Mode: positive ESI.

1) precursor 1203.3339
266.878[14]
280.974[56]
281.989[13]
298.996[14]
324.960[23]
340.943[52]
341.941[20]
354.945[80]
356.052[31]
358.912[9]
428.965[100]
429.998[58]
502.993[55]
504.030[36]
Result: Likely siloxane background ion. This scan alone may not settle the call. Observed at 25.8 min.

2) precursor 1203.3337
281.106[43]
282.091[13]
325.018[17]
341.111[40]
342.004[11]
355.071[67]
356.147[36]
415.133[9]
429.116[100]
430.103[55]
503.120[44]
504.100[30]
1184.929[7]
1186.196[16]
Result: Likely siloxane background ion. This scan alone may not settle the call. Observed at 25.9 min.

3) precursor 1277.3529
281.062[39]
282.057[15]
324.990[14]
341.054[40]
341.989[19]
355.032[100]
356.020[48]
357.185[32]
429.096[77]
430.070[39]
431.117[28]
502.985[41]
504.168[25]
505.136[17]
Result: Likely siloxane background ion. This scan alone may not settle the call. Observed at 26.1 min.

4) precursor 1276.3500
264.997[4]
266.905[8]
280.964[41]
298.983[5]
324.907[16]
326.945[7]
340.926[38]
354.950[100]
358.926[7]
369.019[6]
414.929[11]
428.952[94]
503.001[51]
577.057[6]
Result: Likely siloxane background ion. This scan alone may not settle the call. Observed at 26.1 min.

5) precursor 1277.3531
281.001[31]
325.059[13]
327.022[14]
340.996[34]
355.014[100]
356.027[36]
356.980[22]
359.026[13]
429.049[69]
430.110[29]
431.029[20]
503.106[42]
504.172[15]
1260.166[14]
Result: Likely siloxane background ion. This scan alone may not settle the call. Observed at 26.2 min.

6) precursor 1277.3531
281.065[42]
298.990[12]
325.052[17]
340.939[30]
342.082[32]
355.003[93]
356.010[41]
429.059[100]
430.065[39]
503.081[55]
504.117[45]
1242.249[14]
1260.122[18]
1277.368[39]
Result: Likely siloxane background ion. This scan alone may not settle the call. Observed at 26.2 min.

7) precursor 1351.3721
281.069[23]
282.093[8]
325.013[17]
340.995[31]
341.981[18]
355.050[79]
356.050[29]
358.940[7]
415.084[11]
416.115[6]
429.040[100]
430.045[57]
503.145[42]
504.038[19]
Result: Likely siloxane background ion. This scan alone may not settle the call. Observed at 26.4 min.

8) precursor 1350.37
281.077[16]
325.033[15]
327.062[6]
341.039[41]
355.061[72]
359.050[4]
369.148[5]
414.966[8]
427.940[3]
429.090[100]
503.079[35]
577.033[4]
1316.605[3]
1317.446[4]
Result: Likely siloxane background ion. This scan alone may not settle the call. Observed at 26.4 min.

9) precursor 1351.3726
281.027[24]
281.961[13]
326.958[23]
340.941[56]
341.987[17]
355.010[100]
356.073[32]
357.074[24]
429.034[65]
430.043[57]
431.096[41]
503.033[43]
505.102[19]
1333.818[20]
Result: Likely siloxane background ion. This scan alone may not settle the call. Observed at 26.5 min.

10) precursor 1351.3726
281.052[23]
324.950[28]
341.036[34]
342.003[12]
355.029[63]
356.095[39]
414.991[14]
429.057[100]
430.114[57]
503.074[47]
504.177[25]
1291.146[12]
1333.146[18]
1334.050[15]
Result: Likely siloxane background ion. This scan alone may not settle the call. Observed at 26.5 min.

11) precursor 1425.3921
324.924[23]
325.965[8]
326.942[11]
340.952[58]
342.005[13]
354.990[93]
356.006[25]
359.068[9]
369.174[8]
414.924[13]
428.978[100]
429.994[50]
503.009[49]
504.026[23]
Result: Likely siloxane background ion. This scan alone may not settle the call. Observed at 26.6 min.

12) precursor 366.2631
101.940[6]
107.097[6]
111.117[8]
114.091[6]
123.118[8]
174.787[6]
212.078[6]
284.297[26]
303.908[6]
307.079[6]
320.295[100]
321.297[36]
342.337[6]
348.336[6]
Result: Fragments with one fitting formula: 123.118 C9H15+, 111.117 C8H15+. No confident formula. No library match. Observed at 27.7 min.

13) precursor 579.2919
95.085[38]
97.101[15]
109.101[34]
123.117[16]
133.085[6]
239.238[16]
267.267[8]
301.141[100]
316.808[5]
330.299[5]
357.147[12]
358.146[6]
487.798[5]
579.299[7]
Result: Fragments with one fitting formula: 123.117 C9H15+, 109.101 C8H13+, 97.101 C7H13+, 95.085 C7H11+. No confident formula. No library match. Observed at 28.4 min.

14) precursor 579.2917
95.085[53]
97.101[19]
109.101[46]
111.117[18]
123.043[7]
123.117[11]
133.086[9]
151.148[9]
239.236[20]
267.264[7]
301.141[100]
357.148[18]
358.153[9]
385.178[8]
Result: Fragments with one fitting formula: 151.148 C11H19+, 123.117 C9H15+, 111.117 C8H15+, 109.101 C8H13+, 97.101 C7H13+, 95.085 C7H11+. No confident formula. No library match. Observed at 28.9 min.

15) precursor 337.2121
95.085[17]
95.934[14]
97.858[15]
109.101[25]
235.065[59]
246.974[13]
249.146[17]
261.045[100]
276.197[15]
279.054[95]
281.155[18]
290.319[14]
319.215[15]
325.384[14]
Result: Fragments with one fitting formula: 109.101 C8H13+, 95.085 C7H11+. No confident formula. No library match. Observed at 29.0 min.

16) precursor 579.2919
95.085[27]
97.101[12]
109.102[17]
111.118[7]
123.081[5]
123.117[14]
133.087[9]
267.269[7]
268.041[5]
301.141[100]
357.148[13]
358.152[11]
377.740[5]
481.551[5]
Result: Fragments with one fitting formula: 133.087 C6H13O3+, 123.117 C9H15+, 111.118 C8H15+, 109.102 C8H13+, 97.101 C7H13+, 95.085 C7H11+. No confident formula. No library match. Observed at 29.1 min.

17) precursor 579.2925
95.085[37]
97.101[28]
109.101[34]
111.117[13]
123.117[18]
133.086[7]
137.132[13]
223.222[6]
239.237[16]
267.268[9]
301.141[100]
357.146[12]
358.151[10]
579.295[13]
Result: Fragments with one fitting formula: 137.132 C10H17+, 123.117 C9H15+, 111.117 C8H15+, 109.101 C8H13+, 97.101 C7H13+, 95.085 C7H11+. No confident formula. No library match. Observed at 29.3 min.

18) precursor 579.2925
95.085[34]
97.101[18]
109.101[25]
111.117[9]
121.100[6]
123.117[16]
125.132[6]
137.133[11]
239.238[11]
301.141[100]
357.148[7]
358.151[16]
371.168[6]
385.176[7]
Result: Fragments with one fitting formula: 137.133 C10H17+, 125.132 C9H17+, 123.117 C9H15+, 111.117 C8H15+, 109.101 C8H13+, 97.101 C7H13+, 95.085 C7H11+. No confident formula. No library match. Observed at 29.4 min.

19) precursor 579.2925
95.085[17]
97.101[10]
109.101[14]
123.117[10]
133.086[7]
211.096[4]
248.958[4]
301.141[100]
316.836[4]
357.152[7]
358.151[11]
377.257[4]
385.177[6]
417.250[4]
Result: Fragments with one fitting formula: 123.117 C9H15+, 109.101 C8H13+, 97.101 C7H13+, 95.085 C7H11+. No confident formula. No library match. Observed at 29.9 min.

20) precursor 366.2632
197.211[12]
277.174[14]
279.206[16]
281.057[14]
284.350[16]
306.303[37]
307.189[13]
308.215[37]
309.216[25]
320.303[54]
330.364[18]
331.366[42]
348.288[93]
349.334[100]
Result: No confident formula. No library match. Observed at 30.0 min.

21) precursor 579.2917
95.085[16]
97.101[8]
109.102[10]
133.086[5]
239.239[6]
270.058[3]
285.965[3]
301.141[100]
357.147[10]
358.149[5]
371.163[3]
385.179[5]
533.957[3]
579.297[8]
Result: Fragments with one fitting formula: 109.102 C8H13+, 97.101 C7H13+, 95.085 C7H11+. No confident formula. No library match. Observed at 30.1 min.

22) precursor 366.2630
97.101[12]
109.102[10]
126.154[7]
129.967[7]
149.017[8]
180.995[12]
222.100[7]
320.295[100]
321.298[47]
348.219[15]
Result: Fragments with one fitting formula: 109.102 C8H13+, 97.101 C7H13+. No confident formula. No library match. Observed at 30.2 min.

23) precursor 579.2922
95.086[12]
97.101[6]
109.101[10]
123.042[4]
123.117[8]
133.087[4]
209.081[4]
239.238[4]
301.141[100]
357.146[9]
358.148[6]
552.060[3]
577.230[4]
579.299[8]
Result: Fragments with one fitting formula: 123.117 C9H15+, 109.101 C8H13+, 97.101 C7H13+, 95.086 C7H11+. No confident formula. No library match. Observed at 30.5 min.

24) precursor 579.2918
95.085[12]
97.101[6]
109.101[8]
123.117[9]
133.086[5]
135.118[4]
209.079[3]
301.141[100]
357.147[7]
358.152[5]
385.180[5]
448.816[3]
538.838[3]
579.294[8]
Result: Fragments with one fitting formula: 123.117 C9H15+, 109.101 C8H13+, 97.101 C7H13+, 95.085 C7H11+. No confident formula. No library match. Observed at 30.7 min.

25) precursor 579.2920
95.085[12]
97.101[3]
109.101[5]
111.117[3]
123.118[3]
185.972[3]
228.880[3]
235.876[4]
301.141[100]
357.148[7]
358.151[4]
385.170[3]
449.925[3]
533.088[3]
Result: Fragments with one fitting formula: 109.101 C8H13+, 95.085 C7H11+. No confident formula. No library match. Observed at 30.9 min.

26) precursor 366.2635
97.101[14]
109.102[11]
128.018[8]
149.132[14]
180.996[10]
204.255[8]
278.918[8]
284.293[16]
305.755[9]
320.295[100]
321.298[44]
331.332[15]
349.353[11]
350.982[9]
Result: Fragments with one fitting formula: 149.132 C11H17+, 109.102 C8H13+, 97.101 C7H13+. No confident formula. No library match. Observed at 31.0 min.

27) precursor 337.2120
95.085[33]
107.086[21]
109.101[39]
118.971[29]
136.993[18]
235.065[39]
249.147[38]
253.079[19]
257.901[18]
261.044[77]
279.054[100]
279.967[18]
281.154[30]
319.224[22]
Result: Fragments with one fitting formula: 109.101 C8H13+, 107.086 C8H11+, 95.085 C7H11+. No confident formula. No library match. Observed at 31.1 min.

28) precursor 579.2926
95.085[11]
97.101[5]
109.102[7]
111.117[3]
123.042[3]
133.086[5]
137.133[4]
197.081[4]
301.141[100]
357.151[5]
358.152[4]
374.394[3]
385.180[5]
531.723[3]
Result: Fragments with one fitting formula: 109.102 C8H13+, 95.085 C7H11+. No confident formula. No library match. Observed at 31.8 min.

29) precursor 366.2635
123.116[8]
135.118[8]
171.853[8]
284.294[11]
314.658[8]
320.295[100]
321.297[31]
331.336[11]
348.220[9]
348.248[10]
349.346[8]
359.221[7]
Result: Fragments with one fitting formula: 135.118 C10H15+, 123.116 C9H15+. No confident formula. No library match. Observed at 32.0 min.

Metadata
Acquired on: LTQ Velos ETD
Method: LC-MS/MS lipidomics, positive mode
Run type: blank
Study: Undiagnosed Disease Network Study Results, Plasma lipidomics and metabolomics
